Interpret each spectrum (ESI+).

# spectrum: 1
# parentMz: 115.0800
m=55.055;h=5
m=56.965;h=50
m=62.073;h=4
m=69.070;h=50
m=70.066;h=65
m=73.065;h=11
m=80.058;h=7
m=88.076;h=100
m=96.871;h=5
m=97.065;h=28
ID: Unknown. RT 82 s.

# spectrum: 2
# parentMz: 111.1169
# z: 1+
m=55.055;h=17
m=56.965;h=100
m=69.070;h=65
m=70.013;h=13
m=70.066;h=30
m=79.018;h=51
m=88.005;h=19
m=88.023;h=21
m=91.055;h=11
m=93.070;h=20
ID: Precursor loses C3H6 to 69.070, C4H8 to 55.055. Low-mass fragments fit 69.070 C5H9+, 55.055 C4H7+. RT 83 s.

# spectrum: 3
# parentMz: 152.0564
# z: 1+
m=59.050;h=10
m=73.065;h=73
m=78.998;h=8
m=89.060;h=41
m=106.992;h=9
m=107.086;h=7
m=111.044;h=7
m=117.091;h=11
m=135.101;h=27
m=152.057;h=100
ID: Composition C5H6N5O+; not identified further. Much of the strong signal is not assigned to this ion. RT 83 s.

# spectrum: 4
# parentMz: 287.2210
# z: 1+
m=69.070;h=25 (C5H9+)
m=91.055;h=6 (C7H7+)
m=95.049;h=12 (C6H7O+)
m=107.049;h=20 (C7H7O+)
m=111.117;h=36 (C8H15+)
m=119.086;h=100 (C9H11+)
m=125.000;h=4
m=135.080;h=32 (C9H11O+)
m=219.090;h=6
m=241.037;h=5
ID: Likely 2,2,4-Trimethyl-1,3-pentadienol diisobutyrate, CC(C)C(=O)OCC(C)(C)C(OC(=O)C(C)C)C(C)C (C16H30O4, [M+H]+). Confidence 0.80. RT 83 s.
Chance of each structure for C16H30O4 [M+H]+: 2,2,4-Trimethyl-1,3-pentadienol diisobutyrate, CC(C)C(=O)OCC(C)(C)C(OC(=O)C(C)C)C(C)C, p=0.80; other, p=0.20

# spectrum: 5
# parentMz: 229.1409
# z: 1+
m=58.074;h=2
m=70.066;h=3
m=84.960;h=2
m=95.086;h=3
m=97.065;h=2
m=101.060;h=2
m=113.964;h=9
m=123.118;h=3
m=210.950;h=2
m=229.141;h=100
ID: Low-mass fragments fit 70.066 C4H8N+. RT 84 s.

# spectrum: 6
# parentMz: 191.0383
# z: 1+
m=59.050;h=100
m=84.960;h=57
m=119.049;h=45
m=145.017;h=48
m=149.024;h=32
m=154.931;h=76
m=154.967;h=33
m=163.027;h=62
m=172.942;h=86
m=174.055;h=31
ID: Probably not a sample metabolite as such: calcium adduct ion, CaC6H14NOCl+. Confidence 0.64. RT 84 s.

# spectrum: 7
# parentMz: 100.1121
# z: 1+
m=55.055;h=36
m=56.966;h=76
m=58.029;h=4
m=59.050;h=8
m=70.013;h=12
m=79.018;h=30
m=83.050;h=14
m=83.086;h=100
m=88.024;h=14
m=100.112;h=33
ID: Composition C6H14N+; not identified further. RT 85 s.

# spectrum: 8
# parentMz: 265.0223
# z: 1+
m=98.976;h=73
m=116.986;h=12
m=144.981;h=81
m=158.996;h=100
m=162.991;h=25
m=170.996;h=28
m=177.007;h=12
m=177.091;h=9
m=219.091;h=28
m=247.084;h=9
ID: Probably not a sample metabolite as such: calcium adduct ion, CaC7H13O8+. Confidence 0.68. RT 85 s.

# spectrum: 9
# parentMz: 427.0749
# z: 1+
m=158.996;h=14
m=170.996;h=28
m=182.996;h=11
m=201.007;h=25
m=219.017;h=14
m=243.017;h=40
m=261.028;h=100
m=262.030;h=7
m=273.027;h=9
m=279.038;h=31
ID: Likely metal adduct ion. Confidence 0.58. RT 86 s.

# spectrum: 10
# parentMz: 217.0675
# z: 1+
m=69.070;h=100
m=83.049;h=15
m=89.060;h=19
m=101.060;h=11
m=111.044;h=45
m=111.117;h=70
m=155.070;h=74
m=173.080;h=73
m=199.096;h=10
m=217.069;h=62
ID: C7H14NaO6+; most likely C7H14O6 as [M+Na]+. No structure assigned. RT 86 s.

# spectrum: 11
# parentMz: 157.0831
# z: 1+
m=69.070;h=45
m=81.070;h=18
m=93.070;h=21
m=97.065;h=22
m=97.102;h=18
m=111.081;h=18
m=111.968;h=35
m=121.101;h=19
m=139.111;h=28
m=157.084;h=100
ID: Tentative composition C6H14NaO3+. This scan alone may not settle the call. RT 88 s.

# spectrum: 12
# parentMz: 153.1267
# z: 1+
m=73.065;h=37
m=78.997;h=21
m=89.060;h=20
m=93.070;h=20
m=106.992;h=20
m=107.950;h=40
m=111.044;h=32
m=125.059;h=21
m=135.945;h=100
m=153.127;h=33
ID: C10H17O+; most likely C10H16O as [M+H]+. No structure assigned. Much of the strong signal is not assigned to this ion. RT 89 s.

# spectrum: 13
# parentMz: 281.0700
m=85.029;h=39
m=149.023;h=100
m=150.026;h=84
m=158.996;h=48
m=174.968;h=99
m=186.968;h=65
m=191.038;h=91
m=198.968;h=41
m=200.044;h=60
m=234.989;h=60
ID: Tentative composition C11H13N4O3S+. RT 90 s.

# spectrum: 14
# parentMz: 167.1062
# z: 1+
m=81.070;h=32 (C6H9+)
m=93.070;h=37 (C7H9+)
m=95.086;h=16 (C7H11+)
m=107.086;h=100 (C8H11+)
m=109.065;h=24 (C7H9O+)
m=109.101;h=30 (C8H13+)
m=123.117;h=46 (C9H15+)
m=128.019;h=15
m=133.101;h=26
m=151.112;h=27
ID: C10H15O2+; most likely C10H14O2 as [M+H]+. No structure assigned. Confidence 0.75. RT 91 s.
Chance of each structure for C10H14O2 [M+H]+: Nepetalactone, CC1=COC(=O)C2C(C)CCC12, p=0.07; Wine lactone, CC1=CC2OC(=O)C(C)C2CC1, p=0.04; other, p=0.89

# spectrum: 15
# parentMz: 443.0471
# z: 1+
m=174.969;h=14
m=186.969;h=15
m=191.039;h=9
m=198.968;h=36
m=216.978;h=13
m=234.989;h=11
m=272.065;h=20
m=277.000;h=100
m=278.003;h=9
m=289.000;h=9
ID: No confident match or formula. RT 91 s.

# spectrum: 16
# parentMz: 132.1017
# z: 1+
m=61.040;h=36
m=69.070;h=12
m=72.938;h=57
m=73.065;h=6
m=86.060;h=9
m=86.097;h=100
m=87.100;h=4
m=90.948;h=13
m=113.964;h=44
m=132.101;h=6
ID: C6H14NO2+; most likely C6H13NO2 as [M+H]+. No structure assigned. Much of the strong signal is not assigned to this ion. RT 92 s.

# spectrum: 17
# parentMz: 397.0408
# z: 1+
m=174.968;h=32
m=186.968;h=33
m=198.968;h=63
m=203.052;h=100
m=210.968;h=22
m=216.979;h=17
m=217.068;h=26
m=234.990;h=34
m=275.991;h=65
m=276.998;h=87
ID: Precursor loses C6H10O5 to 234.990, C6H12O6 to 216.979. RT 93 s.

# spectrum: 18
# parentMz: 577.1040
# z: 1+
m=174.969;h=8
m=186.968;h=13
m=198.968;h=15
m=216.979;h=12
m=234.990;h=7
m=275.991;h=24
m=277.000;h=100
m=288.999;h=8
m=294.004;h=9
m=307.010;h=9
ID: No confident match or formula. RT 93 s.

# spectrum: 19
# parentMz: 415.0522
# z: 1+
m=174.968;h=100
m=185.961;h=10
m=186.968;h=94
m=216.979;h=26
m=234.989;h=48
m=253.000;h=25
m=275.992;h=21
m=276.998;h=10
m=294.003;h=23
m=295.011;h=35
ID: Likely inorganic or metal-containing ion. Confidence 0.80. RT 94 s.

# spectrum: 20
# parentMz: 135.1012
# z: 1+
m=59.050;h=3
m=73.065;h=100 (C4H9O+ (piece *CCOCC))
m=74.069;h=3
m=89.060;h=22 (C4H9O2+)
m=91.055;h=3
m=95.049;h=3
m=107.049;h=6
m=107.086;h=2
m=117.091;h=2
ID: Likely 2-(2-Ethoxyethoxy)ethanol, CCOCCOCCO (C6H14O3, [M+H]+). Class: Organooxygen compounds. Confidence 0.80. RT 95 s.
Chance of each structure for C6H14O3 [M+H]+: 2-(2-Ethoxyethoxy)ethanol, CCOCCOCCO, p=0.80; other, p=0.20

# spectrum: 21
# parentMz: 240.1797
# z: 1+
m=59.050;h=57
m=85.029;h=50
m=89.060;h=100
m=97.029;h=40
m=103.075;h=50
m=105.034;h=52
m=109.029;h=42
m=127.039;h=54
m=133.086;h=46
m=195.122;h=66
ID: Composition C10H26NO5+; not identified further. This scan alone may not settle the call. RT 95 s.

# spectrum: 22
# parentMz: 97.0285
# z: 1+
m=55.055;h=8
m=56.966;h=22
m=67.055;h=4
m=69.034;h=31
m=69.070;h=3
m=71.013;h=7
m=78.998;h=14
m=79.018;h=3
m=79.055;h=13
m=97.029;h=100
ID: Tentative composition C5H5O2+. RT 95 s.

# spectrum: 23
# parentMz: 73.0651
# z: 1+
m=55.055;h=37 (C4H7+)
m=57.577;h=5
m=67.510;h=5
m=67.545;h=7
m=73.065;h=100 (C4H9O+ (precursor))
ID: C4H9O+; most likely C4H8O as [M+H]+. No structure assigned. Class: Organooxygen compounds. This scan alone may not settle the call. Confidence 0.89. RT 96 s.
Chance of each structure for C4H8O [M+H]+: Butanone, CCC(C)=O, p=0.29; 2-methylpropanal, CC(C)C=O, p=0.08; 3-Buten-1-ol, C=CCCO, p=0.06; Cyclobutanol, OC1CCC1, p=0.05; other, p=0.52

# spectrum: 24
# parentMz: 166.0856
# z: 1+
m=59.050;h=7 (C3H7O+)
m=73.065;h=24 (C4H9O+)
m=84.960;h=32
m=107.049;h=7 (C7H7O+)
m=107.086;h=5 (C8H11+)
m=111.021;h=5
m=120.081;h=100 (C8H10N+ phenylalanine immonium)
m=121.084;h=6
m=149.023;h=18
m=166.086;h=8 (C9H12NO2+ (precursor))
ID: Likely Phenylalanine, NC(Cc1ccccc1)C(=O)O (C9H11NO2, [M+H]+). Confidence 0.86. RT 97 s.
Chance of each structure for C9H11NO2 [M+H]+: Phenylalanine, NC(Cc1ccccc1)C(=O)O, p=0.86; other, p=0.14

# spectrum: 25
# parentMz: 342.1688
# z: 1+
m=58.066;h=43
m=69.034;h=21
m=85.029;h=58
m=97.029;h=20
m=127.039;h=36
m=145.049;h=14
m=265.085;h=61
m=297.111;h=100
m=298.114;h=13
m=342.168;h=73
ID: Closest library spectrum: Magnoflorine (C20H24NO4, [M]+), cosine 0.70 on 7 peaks; too weak to name it. Ranked ion formulas (unconfirmed): C20H24NO4+ (score 0.84, explains 90%). If C20H24NO4+: assigned ions: 297.111 C18H17O4+, 265.085 C17H13O3+, 145.049 C6H9O4+, 127.039 C6H7O3+, 97.029 C5H5O2+, 85.029 C4H5O2+, 69.034 C4H5O+, 58.066 C3H8N+. Precursor loses C2H7N to 297.111. RT 97 s.

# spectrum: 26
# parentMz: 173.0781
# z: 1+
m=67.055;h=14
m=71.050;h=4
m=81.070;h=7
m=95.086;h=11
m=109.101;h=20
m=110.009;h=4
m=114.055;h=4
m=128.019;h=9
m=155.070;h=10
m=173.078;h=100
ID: Tentative composition C6H14NaO4+. This scan alone may not settle the call. RT 97 s.

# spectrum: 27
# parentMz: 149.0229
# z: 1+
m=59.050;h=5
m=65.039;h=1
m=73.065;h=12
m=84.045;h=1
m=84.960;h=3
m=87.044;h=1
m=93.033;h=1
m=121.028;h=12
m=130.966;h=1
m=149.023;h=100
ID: Composition C8H5O3+; not identified further. RT 97 s.

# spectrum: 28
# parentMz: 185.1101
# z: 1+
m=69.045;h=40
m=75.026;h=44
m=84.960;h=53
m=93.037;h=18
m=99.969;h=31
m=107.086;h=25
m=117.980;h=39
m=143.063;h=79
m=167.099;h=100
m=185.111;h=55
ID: Precursor loses H2O to 167.099, C3H6 to 143.063. Low-mass fragments fit 107.086 C8H11+, 69.045 C3H5N2+. RT 97 s.

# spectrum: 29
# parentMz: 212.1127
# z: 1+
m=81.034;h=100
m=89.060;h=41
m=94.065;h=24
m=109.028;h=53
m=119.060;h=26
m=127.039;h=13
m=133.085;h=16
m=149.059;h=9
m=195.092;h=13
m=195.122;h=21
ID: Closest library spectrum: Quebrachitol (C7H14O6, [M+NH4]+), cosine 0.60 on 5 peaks; too weak to name it. Ranked ion formulas (unconfirmed): C7H18NO6+ (score 0.45, explains 67%). Low-mass fragments fit 89.060 C4H9O2+, 81.034 C5H5O+. RT 98 s.

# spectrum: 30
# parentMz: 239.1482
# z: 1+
m=59.050;h=32 (C3H7O+)
m=85.029;h=13 (C4H5O2+)
m=89.060;h=49 (C4H9O2+)
m=103.076;h=18 (C5H11O2+)
m=105.034;h=100 (C7H5O+)
m=127.039;h=12 (C6H7O3+)
m=133.086;h=12 (C6H13O3+)
m=149.023;h=12
m=163.075;h=83
m=195.124;h=16 (C8H19O5+)
ID: Tentatively pentaethylene glycol, OCCOCCOCCOCCOCCO (C10H22O6, [M+H]+). Confidence 0.51. RT 98 s.
Chance of each structure for C10H22O6 [M+H]+: pentaethylene glycol, OCCOCCOCCOCCOCCO, p=0.51; other, p=0.49

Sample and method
The study covers: Bacteria, Fungi
MS platform: Q Exactive Plus
Preparation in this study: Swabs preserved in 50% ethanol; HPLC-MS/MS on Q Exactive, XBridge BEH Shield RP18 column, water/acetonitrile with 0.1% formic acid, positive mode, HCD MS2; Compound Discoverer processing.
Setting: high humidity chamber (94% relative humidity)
Material: building material coupon swab
Study: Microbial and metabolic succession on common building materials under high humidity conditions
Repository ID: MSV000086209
